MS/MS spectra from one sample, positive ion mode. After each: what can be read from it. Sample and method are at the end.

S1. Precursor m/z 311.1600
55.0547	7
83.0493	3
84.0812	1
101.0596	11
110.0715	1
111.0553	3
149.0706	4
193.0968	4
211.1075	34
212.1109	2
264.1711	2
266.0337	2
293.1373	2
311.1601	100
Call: Formula candidates: C15H23N2O5+, score 0.68. Top candidate: [M+H]+ of C15H22N2O5. Assuming C15H23N2O5+: fragments: 211.1075 C10H15N2O3+, 193.0968 C10H13N2O2+, 149.0706 C8H9N2O+, 111.0553 C5H7N2O+, 101.0596 C5H9O2+, 83.0493 C5H7O+, 55.0547 C4H7+. Retention 2.3 min.

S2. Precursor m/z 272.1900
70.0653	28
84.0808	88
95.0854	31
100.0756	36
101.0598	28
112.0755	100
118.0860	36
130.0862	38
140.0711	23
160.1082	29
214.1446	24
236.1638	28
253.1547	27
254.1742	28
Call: Small ions: 95.0854 C7H11+, 84.0808 C5H10N+, 70.0653 C4H8N+. Retention 2.2 min.

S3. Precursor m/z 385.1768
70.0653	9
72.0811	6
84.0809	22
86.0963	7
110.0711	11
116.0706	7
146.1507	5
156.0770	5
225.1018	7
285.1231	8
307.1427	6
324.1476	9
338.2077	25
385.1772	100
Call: Tentative composition C21H25N2O5+. This scan alone may not settle the call. Retention 2.3 min.
Peaks:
- m/z 385.1772 precursor
- m/z 324.1476 C19H20N2O3+•
- m/z 307.1427 C19H19N2O2+
- m/z 285.1231 C16H17N2O3+
- m/z 225.1018 C14H13N2O+
- m/z 116.0706 C5H10NO2+
- m/z 86.0963 C5H12N+
- m/z 84.0809 C5H10N+
- m/z 72.0811 C4H10N+
- m/z 70.0653 C4H8N+

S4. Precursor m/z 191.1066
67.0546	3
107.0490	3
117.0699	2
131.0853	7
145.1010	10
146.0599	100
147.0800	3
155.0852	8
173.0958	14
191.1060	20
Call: Composition C12H15O2+; not identified further. Possibly formed in the source. Much of the strong signal is not assigned to this ion. Retention 2.2 min.

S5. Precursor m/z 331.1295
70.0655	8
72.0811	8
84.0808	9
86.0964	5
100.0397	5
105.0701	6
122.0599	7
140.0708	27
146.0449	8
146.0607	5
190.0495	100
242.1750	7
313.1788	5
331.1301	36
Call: Small ions: 140.0708 C7H10NO2+, 122.0599 C7H8NO+, 105.0701 C8H9+, 86.0964 C5H12N+, 84.0808 C5H10N+, 72.0811 C4H10N+, 70.0655 C4H8N+. Formula candidates: C17H19N2O5+, score 0.24. Retention 2.2 min.

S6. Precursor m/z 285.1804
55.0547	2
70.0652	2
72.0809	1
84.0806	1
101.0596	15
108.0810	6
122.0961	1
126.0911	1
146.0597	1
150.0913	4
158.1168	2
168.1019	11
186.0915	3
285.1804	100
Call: Tentative composition C14H25N2O4+. Retention 2.3 min.
Possible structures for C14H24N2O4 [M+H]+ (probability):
- 0.13 O=C(O)CCCCN=CCCC=NCCCCC(=O)O (in silico)
- 0.87 other
Peaks:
- m/z 285.1804 precursor
- m/z 186.0915 C12H12NO+
- m/z 168.1019 C9H14NO2+
- m/z 158.1168 C8H16NO2+
- m/z 150.0913 C9H12NO+
- m/z 146.0597 C9H8NO+
- m/z 126.0911 C7H12NO+
- m/z 122.0961 C8H12N+
- m/z 108.0810 C7H10N+
- m/z 101.0596 C5H9O2+
- m/z 84.0806 C5H10N+
- m/z 72.0809 C4H10N+
- m/z 70.0652 C4H8N+
- m/z 55.0547 C4H7+

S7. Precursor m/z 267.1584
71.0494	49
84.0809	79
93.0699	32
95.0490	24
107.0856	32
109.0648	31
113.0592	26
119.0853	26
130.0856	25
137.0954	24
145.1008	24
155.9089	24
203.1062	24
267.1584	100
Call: Small ions: 145.1008 C11H13+, 119.0853 C9H11+, 109.0648 C7H9O+, 107.0856 C8H11+, 95.0490 C6H7O+, 93.0699 C7H9+, 84.0809 C5H10N+, 71.0494 C4H7O+. Retention 2.2 min.

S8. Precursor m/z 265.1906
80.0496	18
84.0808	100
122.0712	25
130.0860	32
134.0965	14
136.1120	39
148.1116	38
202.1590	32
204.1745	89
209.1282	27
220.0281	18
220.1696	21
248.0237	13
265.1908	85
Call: Tentative composition C15H25N2O2+. Retention 2.3 min.
Peaks:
- m/z 265.1908 precursor
- m/z 220.1696 C14H22NO+
- m/z 209.1282 C11H17N2O2+
- m/z 204.1745 C14H22N+
- m/z 202.1590 C14H20N+
- m/z 148.1116 C10H14N+
- m/z 136.1120 C9H14N+
- m/z 134.0965 C9H12N+
- m/z 130.0860 C6H12NO2+
- m/z 84.0808 C5H10N+
- m/z 80.0496 C5H6N+

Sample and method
Organism or sample type: Mus musculus
Mass spectrometer: Q Exactive
Study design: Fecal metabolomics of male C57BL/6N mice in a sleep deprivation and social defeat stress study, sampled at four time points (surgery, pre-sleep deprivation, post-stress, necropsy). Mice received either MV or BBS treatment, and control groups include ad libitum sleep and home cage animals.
Sample metadata: material: stool; method: C18 reverse phase, positive mode, Q Exactive; extract: methanol-water (1:1); latitude and longitude as deposited: 42.06 N, 87.67 W; sleep: ad libitum; strain: C57BL/6N; time: surgery; treatment: MV
Dataset: ONR Primary - Stool
